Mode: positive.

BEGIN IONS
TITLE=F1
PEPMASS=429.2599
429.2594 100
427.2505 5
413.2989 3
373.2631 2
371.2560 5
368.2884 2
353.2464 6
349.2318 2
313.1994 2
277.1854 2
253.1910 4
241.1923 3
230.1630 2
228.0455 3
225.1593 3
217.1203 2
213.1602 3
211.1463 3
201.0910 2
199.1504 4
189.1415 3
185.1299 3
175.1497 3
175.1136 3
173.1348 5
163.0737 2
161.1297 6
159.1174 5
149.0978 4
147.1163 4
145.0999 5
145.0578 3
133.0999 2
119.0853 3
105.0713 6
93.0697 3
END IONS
Ion formula C24H38NaO5+; adduct and structure open. Elutes at 5.0 min.

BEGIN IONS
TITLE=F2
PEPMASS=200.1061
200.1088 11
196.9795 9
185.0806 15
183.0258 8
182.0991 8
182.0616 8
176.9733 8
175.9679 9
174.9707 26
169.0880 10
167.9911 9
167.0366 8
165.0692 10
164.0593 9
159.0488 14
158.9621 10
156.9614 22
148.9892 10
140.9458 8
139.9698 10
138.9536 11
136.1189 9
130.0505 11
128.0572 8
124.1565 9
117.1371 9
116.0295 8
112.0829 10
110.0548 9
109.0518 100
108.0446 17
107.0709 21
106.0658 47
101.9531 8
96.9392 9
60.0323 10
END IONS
C13H14NO+; most likely C13H13NO as [M+H]+. No structure assigned. Estimated probability 0.84. Elutes at 5.1 min.
Possible structures for C13H13NO [M+H]+ (probability): p-(p-Toluidino)phenol, Cc1ccc(Nc2ccc(O)cc2)cc1, p=24% | 3-(4-methylanilino)phenol, Cc1ccc(Nc2cccc(O)c2)cc1, p=6% | other, p=70%
Assigned peaks: 106.0658 C7H8N+ loss of C6H6O | 108.0446 C6H6NO+ loss of C7H8 | 109.0518 C6H7NO+• | 165.0692 C13H9+ loss of H2O + NH3 | 169.0880 C12H11N+•

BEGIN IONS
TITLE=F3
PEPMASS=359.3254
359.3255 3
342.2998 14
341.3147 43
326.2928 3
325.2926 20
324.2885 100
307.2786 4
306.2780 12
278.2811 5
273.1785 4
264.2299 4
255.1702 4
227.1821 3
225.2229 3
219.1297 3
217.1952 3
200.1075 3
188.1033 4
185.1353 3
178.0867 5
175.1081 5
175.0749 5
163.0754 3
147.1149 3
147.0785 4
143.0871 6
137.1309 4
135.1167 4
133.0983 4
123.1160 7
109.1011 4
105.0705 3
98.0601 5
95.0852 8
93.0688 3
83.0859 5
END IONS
Ion formula probably C20H43N2O3+. This scan alone may not settle the call. Estimated probability 0.85. Elutes at 5.0 min.
Assigned peaks: 83.0859 C6H11+ | 95.0852 C7H11+ | 98.0601 C5H8NO+ | 123.1160 C9H15+ | 135.1167 C10H15+ | 175.1081 C7H15N2O3+ loss of C13H28 | 306.2780 C20H36NO+ loss of 2 H2O + NH3 | 324.2885 C20H38NO2+ loss of H2O + NH3 | 341.3147 C20H41N2O2+ loss of H2O | 342.2998 C20H40NO3+ loss of NH3 | 359.3255 precursor

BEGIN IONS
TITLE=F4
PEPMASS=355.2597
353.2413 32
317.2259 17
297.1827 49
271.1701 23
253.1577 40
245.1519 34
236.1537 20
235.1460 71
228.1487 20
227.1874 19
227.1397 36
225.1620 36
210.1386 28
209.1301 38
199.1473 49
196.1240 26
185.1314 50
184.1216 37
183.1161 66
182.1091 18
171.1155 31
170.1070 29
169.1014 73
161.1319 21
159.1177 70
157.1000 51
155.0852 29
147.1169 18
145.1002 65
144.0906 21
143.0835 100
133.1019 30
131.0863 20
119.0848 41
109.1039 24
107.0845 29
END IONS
Ion formula probably C22H36NaO2+. This scan alone may not settle the call. Estimated probability 0.83. Elutes at 4.9 min.
Assigned peaks: 107.0845 C8H11+ | 119.0848 C9H11+ | 145.1002 C11H13+ | 147.1169 C11H15+ | 155.0852 C12H11+ | 157.1000 C12H13+ loss of C10H23NaO2 | 161.1319 C12H17+ loss of C10H19NaO2 | 169.1014 C13H13+ loss of C9H23NaO2 | 171.1155 C13H15+ loss of C9H21NaO2 | 183.1161 C14H15+ loss of C8H21NaO2 | 185.1314 C14H17+ loss of C8H19NaO2 | 199.1473 C15H19+ loss of C7H17NaO2 | 227.1397 C14H20NaO+ loss of C8H16O | 228.1487 C14H21NaO+• | 297.1827 C18H26NaO2+ loss of C4H10

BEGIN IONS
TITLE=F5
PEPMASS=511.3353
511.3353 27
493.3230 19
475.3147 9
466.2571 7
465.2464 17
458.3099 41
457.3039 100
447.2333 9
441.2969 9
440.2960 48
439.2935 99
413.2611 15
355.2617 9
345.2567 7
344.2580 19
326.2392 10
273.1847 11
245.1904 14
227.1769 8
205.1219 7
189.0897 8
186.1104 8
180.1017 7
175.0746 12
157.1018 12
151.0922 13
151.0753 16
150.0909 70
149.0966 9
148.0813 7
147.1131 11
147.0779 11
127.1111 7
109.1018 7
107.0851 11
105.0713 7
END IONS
C27H47N2O7+; most likely C27H46N2O7 as [M+H]+. No structure assigned. Estimated probability 0.72. Elutes at 4.8 min.
Assigned peaks: 107.0851 C8H11+ | 109.1018 C8H13+ | 127.1111 C8H15O+ | 147.1131 C6H15N2O2+ | 150.0909 C9H12NO+ | 151.0753 C9H11O2+ | 175.0746 C11H11O2+ | 180.1017 C10H14NO2+ | 189.0897 C12H13O2+ | 205.1219 C13H17O2+ | 273.1847 C18H25O2+ | 344.2580 C22H34NO2+ loss of C5H13NO5 | 345.2567 C26H33+ loss of CH14N2O7 | 355.2617 C24H35O2+ loss of C3H12N2O5 | 439.2935 C27H39N2O3+ loss of H8O4 | 457.3039 C27H41N2O4+ loss of 3 H2O | 475.3147 C27H43N2O5+ loss of 2 H2O | 511.3353 precursor

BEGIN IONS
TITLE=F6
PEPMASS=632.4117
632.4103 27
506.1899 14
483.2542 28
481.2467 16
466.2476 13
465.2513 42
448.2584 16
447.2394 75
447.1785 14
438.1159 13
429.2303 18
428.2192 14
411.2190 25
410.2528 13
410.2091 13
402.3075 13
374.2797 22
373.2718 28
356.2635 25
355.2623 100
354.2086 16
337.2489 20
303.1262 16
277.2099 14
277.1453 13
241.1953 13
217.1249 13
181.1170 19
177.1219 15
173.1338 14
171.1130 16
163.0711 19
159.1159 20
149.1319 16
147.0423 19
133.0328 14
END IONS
Low-mass fragments fit 159.1159 C12H15+, 149.1319 C11H17+. Elutes at 5.0 min.

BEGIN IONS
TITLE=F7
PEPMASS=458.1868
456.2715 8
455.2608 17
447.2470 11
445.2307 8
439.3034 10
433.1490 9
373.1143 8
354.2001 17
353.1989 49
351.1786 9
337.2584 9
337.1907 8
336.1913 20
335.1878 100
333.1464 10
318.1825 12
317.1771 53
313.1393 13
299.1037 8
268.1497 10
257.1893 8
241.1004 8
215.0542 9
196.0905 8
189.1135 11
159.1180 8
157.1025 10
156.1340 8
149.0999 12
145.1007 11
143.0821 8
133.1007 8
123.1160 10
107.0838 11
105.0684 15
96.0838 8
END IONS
Low-mass fragments fit 145.1007 C11H13+, 133.1007 C10H13+, 123.1160 C9H15+. Elutes at 5.1 min.

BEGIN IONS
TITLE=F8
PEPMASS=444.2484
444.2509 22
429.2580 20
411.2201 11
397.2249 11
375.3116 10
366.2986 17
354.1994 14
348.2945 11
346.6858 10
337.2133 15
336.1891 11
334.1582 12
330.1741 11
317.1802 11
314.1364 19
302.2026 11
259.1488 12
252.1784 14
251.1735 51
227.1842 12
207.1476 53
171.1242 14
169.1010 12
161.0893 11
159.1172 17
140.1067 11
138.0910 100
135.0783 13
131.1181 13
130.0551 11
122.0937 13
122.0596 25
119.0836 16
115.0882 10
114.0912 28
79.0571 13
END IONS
Low-mass fragments fit 169.1010 C13H13+, 140.1067 C8H14NO+, 138.0910 C8H12NO+, 131.1181 C6H15N2O+, 122.0596 C7H8NO+, 114.0912 C6H12NO+. Elutes at 5.1 min.

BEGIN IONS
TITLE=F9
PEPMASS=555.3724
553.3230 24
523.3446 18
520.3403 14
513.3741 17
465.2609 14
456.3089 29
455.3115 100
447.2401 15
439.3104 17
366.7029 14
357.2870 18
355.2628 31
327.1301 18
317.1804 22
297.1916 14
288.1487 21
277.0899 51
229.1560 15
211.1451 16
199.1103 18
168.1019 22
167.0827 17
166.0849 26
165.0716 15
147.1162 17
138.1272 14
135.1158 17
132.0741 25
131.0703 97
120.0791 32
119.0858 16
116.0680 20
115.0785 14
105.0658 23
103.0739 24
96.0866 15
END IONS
Mass differences fit CH4O to 523.3446. Low-mass fragments fit 168.1019 C9H14NO2+, 147.1162 C11H15+, 138.1272 C9H16N+, 135.1158 C10H15+, 131.0703 C6H11O3+, 119.0858 C9H11+, 105.0658 C3H9N2O2+. Elutes at 5.3 min.

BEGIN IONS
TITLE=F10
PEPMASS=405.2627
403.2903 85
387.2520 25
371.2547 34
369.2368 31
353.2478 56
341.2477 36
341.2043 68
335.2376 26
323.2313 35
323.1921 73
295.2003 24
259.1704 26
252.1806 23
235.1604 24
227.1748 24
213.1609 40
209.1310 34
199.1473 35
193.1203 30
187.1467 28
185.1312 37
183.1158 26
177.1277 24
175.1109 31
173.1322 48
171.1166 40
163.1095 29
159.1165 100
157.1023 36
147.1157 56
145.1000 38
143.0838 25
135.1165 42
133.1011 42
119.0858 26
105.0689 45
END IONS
Ion formula C24H37O5+; adduct and structure open. Elutes at 5.1 min.

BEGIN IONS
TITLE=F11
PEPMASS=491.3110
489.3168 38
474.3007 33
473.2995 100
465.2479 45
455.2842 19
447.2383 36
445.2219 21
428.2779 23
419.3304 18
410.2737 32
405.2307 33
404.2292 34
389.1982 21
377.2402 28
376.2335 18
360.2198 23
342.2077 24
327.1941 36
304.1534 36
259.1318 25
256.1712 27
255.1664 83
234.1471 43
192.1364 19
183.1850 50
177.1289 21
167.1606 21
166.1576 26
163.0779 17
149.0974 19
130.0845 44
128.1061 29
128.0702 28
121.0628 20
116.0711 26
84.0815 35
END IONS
Ion formula probably C27H43N2O6+. This scan alone may not settle the call. Elutes at 5.0 min.

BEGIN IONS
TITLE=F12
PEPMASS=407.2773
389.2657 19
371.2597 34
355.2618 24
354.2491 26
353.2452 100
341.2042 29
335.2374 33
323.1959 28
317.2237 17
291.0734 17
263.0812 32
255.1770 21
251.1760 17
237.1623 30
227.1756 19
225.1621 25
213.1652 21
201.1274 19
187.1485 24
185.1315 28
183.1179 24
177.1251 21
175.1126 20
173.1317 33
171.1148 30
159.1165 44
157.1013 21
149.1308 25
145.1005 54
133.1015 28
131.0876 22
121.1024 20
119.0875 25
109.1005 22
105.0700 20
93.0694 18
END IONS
Ion formula C24H39O5+; adduct and structure open. Elutes at 5.2 min.

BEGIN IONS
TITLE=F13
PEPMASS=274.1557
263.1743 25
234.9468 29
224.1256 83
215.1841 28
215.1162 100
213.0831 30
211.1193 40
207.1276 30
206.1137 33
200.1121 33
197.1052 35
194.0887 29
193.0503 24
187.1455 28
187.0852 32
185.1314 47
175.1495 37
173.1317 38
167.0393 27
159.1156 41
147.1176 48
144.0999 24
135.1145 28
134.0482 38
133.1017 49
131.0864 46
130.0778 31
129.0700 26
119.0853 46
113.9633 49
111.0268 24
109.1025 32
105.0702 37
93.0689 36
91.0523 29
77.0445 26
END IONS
Low-mass fragments fit 173.1317 C13H17+, 159.1156 C12H15+, 129.0700 C10H9+, 119.0853 C9H11+, 105.0702 C8H9+, 93.0689 C7H9+. Elutes at 5.0 min.

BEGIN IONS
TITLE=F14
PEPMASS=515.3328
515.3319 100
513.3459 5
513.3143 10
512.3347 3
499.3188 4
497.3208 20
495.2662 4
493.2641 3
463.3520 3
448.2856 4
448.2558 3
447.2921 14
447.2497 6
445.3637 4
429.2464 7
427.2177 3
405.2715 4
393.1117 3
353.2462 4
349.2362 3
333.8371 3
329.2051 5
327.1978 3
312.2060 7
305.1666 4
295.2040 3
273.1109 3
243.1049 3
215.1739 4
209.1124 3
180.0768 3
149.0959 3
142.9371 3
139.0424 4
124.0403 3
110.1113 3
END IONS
Ion formula probably C29H48NaO6+. This scan alone may not settle the call. Elutes at 5.2 min.

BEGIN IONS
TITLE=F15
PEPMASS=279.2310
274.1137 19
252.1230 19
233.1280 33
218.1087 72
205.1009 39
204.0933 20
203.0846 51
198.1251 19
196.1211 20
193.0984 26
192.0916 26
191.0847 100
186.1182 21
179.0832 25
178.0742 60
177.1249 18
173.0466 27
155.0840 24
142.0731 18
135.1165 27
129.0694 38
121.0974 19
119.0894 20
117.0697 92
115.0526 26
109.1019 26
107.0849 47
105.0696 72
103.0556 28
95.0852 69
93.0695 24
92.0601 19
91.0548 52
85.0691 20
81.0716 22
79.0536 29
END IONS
Ion formula C18H31O2+; adduct and structure open. This scan alone may not settle the call. Much of the strong signal is not assigned to this ion. Elutes at 5.1 min.

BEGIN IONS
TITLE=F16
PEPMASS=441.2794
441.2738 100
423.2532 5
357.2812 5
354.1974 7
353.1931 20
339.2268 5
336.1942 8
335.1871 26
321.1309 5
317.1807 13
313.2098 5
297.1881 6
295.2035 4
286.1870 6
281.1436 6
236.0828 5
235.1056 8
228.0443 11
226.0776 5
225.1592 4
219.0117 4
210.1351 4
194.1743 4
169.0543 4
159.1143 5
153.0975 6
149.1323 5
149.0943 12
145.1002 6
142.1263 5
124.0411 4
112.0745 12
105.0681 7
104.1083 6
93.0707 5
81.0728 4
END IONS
Low-mass fragments fit 149.1323 C11H17+, 145.1002 C11H13+. Elutes at 5.3 min.

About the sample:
Organism or sample type: Mus musculus
Mass spectrometer: maXis
Study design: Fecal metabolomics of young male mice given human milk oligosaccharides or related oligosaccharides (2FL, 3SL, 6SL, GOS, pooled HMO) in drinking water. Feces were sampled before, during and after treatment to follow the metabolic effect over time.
Treatment stage: Post-treatment
Time: day after treatment: d13
Material: feces
Treatment: 3SL in drinking water
Method: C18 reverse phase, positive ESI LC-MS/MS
Tags: Metabolomics
Repository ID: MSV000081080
